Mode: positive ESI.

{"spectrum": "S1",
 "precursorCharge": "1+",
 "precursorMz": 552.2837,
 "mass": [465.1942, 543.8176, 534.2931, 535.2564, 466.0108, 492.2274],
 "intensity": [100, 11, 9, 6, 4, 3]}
Ranked ion formulas (unconfirmed): C34H38N3O4+ 0.56. Observed at 4.5 min.

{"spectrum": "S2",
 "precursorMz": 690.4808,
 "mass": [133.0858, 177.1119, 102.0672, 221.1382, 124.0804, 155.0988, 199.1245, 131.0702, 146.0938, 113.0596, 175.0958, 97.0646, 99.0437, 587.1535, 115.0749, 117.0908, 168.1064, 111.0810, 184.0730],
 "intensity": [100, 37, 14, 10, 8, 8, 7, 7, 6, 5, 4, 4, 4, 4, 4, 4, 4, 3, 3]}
Small ions: 133.0858 C6H13O3+, 131.0702 C6H11O3+, 113.0596 C6H9O2+. Possible markers: 133.0858 (polyethylene glycol unit). Observed at 6.5 min.

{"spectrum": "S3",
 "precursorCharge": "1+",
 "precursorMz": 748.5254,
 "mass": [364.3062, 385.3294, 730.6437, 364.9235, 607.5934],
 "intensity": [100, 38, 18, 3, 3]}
Best ion formula, uncertain: C43H75NO7P+. Observed at 19.7 min.

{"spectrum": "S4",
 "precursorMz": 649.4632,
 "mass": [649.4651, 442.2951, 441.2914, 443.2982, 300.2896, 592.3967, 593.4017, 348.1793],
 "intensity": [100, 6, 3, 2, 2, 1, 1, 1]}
Best ion formula, uncertain: C42H64O3P+. The selected precursor is its M+2 isotope peak. Observed at 24.8 min.

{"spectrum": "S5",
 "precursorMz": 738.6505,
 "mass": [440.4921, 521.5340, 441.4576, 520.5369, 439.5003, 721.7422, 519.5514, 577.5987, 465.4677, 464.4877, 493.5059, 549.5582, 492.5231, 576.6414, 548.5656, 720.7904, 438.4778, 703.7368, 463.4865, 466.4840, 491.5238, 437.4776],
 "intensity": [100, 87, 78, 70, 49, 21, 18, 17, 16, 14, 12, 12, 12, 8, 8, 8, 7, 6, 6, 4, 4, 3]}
Best ion formula, uncertain: C45H86NO6+. The selected precursor is its M+2 isotope peak. Observed at 25.4 min.

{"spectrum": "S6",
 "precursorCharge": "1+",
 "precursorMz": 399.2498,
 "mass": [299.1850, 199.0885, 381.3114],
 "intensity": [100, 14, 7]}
Composition C18H40O7P+; not identified further. This scan alone may not settle the call. Observed at 33.9 min.

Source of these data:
MS platform: LTQ Velos ETD
Study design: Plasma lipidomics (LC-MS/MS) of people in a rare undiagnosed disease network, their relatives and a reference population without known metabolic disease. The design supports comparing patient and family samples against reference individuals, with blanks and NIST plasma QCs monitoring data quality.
Method: LC-MS/MS lipidomics positive mode
Run type: pooled QC
Study: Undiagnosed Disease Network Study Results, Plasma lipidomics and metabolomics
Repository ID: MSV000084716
